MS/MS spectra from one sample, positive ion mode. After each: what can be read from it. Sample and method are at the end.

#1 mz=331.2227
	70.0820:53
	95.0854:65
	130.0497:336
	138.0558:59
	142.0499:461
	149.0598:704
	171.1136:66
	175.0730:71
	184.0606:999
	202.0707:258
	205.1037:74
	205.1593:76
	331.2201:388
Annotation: Ion C16H31N2O5+, likely [M+H]+ of C16H30N2O5; structure open. This scan alone may not settle the call. Estimated probability 0.87. Eluted at 242 s.
Peak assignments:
- m/z 95.0854 C7H11+
- m/z 130.0497 C5H8NO3+
- m/z 138.0558 C7H8NO2+
- m/z 142.0499 C6H8NO3+
- m/z 149.0598 C9H9O2+
- m/z 171.1136 C8H15N2O2+
- m/z 202.0707 C8H12NO5+
- m/z 205.1593 C14H21O+
- m/z 331.2201 precursor

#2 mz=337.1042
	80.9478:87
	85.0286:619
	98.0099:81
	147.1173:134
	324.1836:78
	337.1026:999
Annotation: Low-mass fragments fit 147.1173 C11H15+, 85.0286 C4H5O2+. Tentative formulas, best first: C13H22O8P+ (score 0.20, explains 57%). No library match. Eluted at 239 s.

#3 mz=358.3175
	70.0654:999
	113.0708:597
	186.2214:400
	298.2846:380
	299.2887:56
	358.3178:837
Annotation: Ion formula probably C18H40N5O2+. This ion alone may not settle the call. Estimated probability 0.66. Eluted at 243 s.
Peak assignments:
- m/z 70.0654 C4H8N+
- m/z 113.0708 C5H9N2O+
- m/z 186.2214 C12H28N+
- m/z 298.2846 C17H36N3O+ (CH4N2O lost)
- m/z 358.3178 precursor

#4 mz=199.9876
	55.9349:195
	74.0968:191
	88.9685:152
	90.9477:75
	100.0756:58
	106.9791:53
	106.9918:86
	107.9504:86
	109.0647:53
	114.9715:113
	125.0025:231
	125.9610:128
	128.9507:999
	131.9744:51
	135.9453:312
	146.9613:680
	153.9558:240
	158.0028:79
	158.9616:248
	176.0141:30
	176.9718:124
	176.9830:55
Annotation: Likely inorganic or metal-containing ion. Estimated probability 0.80. Eluted at 246 s.

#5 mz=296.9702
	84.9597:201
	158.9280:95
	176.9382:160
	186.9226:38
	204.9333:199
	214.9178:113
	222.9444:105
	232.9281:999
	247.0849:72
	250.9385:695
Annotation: Likely inorganic or metal-containing ion. Estimated probability 0.80. Eluted at 237 s.

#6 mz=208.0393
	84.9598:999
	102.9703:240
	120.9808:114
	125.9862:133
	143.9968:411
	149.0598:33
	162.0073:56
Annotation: Likely calcium adduct ion: CaC7H10N3O2+. Estimated probability 0.80. Eluted at 241 s.

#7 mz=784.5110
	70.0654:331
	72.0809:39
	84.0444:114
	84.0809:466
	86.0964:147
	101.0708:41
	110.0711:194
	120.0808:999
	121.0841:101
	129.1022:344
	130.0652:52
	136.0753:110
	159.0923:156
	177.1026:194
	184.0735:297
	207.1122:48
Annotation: Low-mass fragments fit 159.0923 C10H11N2+, 130.0652 C9H8N+, 129.1022 C6H13N2O+, 120.0808 C8H10N+, 110.0711 C5H8N3+, 86.0964 C5H12N+, 84.0809 C5H10N+, 84.0444 C4H6NO+, 70.0654 C4H8N+. Commonly read as 159.0923 (tryptophan immonium), 120.0808 (phenylalanine immonium), 110.0711 (histidine immonium), though other structures fit. Formula: undetermined. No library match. Eluted at 239 s.

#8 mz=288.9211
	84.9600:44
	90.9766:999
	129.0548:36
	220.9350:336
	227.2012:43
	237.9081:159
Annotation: Likely inorganic or metal-containing ion. Estimated probability 0.80. Eluted at 244 s.

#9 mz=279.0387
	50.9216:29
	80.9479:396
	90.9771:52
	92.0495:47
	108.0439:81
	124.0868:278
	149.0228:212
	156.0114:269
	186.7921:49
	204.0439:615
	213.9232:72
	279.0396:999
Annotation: Low-mass fragments fit 124.0868 C6H10N3+, 92.0495 C6H6N+. Formula: undetermined. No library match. Eluted at 246 s.

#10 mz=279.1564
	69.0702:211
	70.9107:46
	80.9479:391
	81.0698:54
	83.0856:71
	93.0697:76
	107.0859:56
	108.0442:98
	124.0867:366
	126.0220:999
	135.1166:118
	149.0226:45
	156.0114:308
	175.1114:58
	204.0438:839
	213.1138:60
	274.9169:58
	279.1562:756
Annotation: Ion formula probably C14H24NaO4+. This ion alone may not settle the call. Much of the strong signal is not assigned to this ion. Eluted at 238 s.

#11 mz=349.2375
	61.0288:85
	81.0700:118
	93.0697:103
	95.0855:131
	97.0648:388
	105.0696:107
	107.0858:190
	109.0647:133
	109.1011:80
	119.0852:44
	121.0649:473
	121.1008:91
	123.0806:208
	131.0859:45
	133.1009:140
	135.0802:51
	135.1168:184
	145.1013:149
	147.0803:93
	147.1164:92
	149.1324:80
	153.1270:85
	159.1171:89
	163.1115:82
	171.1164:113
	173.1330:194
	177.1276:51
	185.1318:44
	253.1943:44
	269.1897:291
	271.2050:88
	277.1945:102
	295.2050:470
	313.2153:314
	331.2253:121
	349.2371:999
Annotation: Tentatively 20beta-dihydrocorticosterone, CC12CCC(=O)C=C1CCC1C2C(O)CC2(C)C(C(O)CO)CCC12 (C21H32O4, [M+H]+). Estimated probability 0.52. Eluted at 236 s.
Ranked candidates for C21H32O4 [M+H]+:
- 20beta-dihydrocorticosterone, CC12CCC(=O)C=C1CCC1C2C(O)CC2(C)C(C(O)CO)CCC12 (52%)
- CC12CCC3C(CCC4=CC(=O)CC(O)C43C)C1CCC2C(O)CO (5%)
- something else (43%)
Peak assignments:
- m/z 61.0288 C2H5O2+
- m/z 81.0700 C6H9+
- m/z 93.0697 C7H9+
- m/z 95.0855 C7H11+
- m/z 97.0648 C6H9O+
- m/z 105.0696 C8H9+
- m/z 107.0858 C8H11+
- m/z 109.0647 C7H9O+
- m/z 109.1011 C8H13+
- m/z 119.0852 C9H11+
- m/z 121.0649 C8H9O+
- m/z 121.1008 C9H13+
- m/z 123.0806 C8H11O+
- m/z 131.0859 C10H11+
- m/z 133.1009 C10H13+
- m/z 135.0802 C9H11O+
- m/z 135.1168 C10H15+
- m/z 145.1013 C11H13+
- m/z 147.0803 C10H11O+
- m/z 147.1164 C11H15+
- m/z 149.1324 C11H17+
- m/z 153.1270 C10H17O+
- m/z 159.1171 C12H15+
- m/z 163.1115 C11H15O+
- m/z 171.1164 C13H15+
- m/z 173.1330 C13H17+
- m/z 177.1276 C12H17O+
- m/z 185.1318 C14H17+
- m/z 253.1943 C19H25+ (C2H8O4 lost)
- m/z 269.1897 C19H25O+ (C2H8O3 lost)
- m/z 271.2050 C19H27O+ (C2H6O3 lost)
- m/z 277.1945 C21H25+ (H8O4 lost)
- m/z 295.2050 C21H27O+ (3 H2O lost)
- m/z 313.2153 C21H29O2+ (2 H2O lost)
- m/z 349.2371 precursor

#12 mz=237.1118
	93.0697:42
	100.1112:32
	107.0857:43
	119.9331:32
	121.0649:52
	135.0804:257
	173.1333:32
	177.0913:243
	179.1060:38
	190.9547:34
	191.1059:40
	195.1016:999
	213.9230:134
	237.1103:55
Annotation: Ion C13H17O4+, likely [M+H]+ of C13H16O4; structure open. Estimated probability 0.84. Eluted at 245 s.
Peak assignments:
- m/z 93.0697 C7H9+
- m/z 107.0857 C8H11+
- m/z 121.0649 C8H9O+
- m/z 135.0804 C9H11O+
- m/z 177.0913 C11H13O2+ (C2H4O2 lost)
- m/z 191.1059 C12H15O2+ (CH2O2 lost)
- m/z 195.1016 C11H15O3+ (C2H2O lost)
- m/z 237.1103 precursor

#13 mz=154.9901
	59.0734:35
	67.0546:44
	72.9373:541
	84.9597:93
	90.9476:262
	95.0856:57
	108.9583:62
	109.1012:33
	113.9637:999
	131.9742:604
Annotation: Likely inorganic or metal-containing ion. Estimated probability 0.80. Eluted at 242 s.

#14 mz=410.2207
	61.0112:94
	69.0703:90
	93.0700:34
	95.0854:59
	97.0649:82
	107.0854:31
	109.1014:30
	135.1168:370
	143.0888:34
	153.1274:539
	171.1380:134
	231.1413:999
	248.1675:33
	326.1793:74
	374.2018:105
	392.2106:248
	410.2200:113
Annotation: Ion C18H36NO7S+, likely [M+H]+ of C18H35NO7S; structure open. Estimated probability 0.77. Eluted at 238 s.
Peak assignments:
- m/z 61.0112 C2H5S+
- m/z 69.0703 C5H9+
- m/z 95.0854 C7H11+
- m/z 97.0649 C6H9O+
- m/z 135.1168 C10H15+
- m/z 153.1274 C10H17O+
- m/z 171.1380 C10H19O2+
- m/z 231.1413 C12H23O2S+
- m/z 326.1793 C17H28NO3S+ (CH8O4 lost)
- m/z 392.2106 C18H34NO6S+ (H2O lost)
- m/z 410.2200 precursor

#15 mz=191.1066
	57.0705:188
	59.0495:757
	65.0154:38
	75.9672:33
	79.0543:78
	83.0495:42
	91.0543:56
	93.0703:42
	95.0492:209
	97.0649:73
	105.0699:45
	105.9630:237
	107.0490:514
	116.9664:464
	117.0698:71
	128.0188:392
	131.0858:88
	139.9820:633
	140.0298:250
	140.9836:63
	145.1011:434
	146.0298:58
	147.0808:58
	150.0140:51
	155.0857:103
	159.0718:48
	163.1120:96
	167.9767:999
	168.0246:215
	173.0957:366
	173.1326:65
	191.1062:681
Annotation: Ion formula probably C12H15O2+. The call may need more than this one scan. Eluted at 243 s.

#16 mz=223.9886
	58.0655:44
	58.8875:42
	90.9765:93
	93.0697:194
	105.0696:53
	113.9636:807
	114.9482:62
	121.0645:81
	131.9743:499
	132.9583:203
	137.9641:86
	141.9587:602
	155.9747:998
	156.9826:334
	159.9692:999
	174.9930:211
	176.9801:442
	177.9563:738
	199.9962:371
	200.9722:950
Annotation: Likely inorganic or metal-containing ion. Estimated probability 0.80. Eluted at 241 s.
